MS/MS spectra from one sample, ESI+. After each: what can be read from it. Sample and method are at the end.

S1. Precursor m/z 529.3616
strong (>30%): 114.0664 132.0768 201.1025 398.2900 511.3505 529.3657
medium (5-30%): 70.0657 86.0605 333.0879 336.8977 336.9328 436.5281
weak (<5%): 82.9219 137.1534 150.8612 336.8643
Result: Precursor loses H2O to 511.3505. Small ions: 86.0605 C4H8NO+, 70.0657 C4H8N+. Formula: undetermined. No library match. tR 6.1 min.

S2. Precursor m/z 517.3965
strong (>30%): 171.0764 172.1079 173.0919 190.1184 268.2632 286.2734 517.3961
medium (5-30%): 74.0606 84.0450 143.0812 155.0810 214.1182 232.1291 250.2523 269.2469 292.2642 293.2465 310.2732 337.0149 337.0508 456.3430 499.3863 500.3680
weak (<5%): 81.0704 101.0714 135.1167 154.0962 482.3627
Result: Ion formula probably C26H53N4O6+. Confidence 0.50. tR 6.8 min.
Fragment ions: 74.0606 C3H8NO+; 81.0704 C6H9+; 84.0450 C4H6NO+; 101.0714 C4H9N2O+; 135.1167 C10H15+; 143.0812 C6H11N2O2+; 155.0810 C7H11N2O2+; 171.0764 C7H11N2O3+; 172.1079 C7H14N3O2+; 173.0919 C7H13N2O3+; 190.1184 C7H16N3O3+; 214.1182 C9H16N3O3+; 232.1291 C9H18N3O4+; 250.2523 C17H32N+; 268.2632 C17H34NO+; 269.2469 C17H33O2+; 286.2734 C17H36NO2+; 292.2642 C19H34NO+; 456.3430 C24H46N3O5+; 499.3863 C26H51N4O5+; 500.3680 C26H50N3O6+; 517.3961 C26H53N4O6+ (precursor)

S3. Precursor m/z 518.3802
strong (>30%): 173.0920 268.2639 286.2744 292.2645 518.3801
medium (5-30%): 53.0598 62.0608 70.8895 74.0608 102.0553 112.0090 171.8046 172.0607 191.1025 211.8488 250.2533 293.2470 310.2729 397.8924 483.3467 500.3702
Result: Precursor loses H2O to 500.3702. Small ions: 173.0920 C7H13N2O3+, 102.0553 C4H8NO2+, 74.0608 C3H8NO+, 62.0608 C2H8NO+. Tentative formulas, best first: C26H52N3O7+ (score 0.19, explains 79%). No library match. tR 7.0 min.

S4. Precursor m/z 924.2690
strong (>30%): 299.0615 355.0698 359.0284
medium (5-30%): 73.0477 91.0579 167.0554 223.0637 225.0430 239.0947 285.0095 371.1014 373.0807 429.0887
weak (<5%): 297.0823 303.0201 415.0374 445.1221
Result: Likely siloxane background ion. Confidence 0.95. tR 8.2 min.

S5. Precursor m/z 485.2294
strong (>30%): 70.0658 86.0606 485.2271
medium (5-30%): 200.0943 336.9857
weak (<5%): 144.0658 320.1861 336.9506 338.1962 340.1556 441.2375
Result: Small ions: 86.0606 C4H8NO+, 70.0658 C4H8N+. Possible markers: 70.0658 (proline immonium). Tentative formulas, best first: C26H33N2O7+ (score 0.12, explains 79%). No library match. tR 6.4 min.

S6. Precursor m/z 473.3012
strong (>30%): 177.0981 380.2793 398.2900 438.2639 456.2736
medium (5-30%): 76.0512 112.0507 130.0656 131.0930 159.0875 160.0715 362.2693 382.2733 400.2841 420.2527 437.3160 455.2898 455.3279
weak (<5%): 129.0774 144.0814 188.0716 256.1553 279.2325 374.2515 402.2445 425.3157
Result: Ion formula probably C27H41N2O5+. A better scan would help confirm this. Confidence 0.86. tR 6.1 min.
Fragment ions: 130.0656 C9H8N+; 256.1553 C13H22NO4+; 362.2693 C22H36NO3+; 380.2793 C22H38NO4+; 382.2733 C25H36NO2+; 400.2841 C25H38NO3+; 420.2527 C27H34NO3+; 438.2639 C27H36NO4+; 455.2898 C27H39N2O4+; 456.2736 C27H38NO5+

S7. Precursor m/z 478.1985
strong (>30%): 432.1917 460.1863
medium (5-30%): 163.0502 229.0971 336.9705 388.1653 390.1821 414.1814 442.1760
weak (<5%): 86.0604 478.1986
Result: Ion formula probably C26H28N3O6+. Confidence 0.85. tR 6.4 min.
Fragment ions: 163.0502 C8H7N2O2+; 229.0971 C13H13N2O2+; 388.1653 C23H22N3O3+; 390.1821 C23H24N3O3+; 414.1814 C25H24N3O3+; 432.1917 C25H26N3O4+; 442.1760 C26H24N3O4+; 460.1863 C26H26N3O5+; 478.1986 C26H28N3O6+ (precursor)

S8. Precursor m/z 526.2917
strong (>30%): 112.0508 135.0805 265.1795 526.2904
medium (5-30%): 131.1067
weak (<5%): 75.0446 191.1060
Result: Tentative formulas, best first: C29H40N3O6+ (score 0.42, explains 85%). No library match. tR 6.7 min.

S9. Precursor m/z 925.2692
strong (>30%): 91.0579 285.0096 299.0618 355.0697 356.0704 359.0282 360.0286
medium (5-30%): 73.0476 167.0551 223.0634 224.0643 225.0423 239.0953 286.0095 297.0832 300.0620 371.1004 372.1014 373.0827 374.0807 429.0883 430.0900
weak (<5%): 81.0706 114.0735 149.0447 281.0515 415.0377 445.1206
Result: Likely siloxane background ion. Confidence 0.95. tR 8.0 min.

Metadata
Sample origin: Indigofera tinctoria
MS platform: Orbitrap Fusion
Study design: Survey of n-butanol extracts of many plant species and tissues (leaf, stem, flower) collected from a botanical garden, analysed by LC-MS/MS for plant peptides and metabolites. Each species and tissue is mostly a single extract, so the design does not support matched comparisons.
Setting: botanical garden, adult live plants
Study: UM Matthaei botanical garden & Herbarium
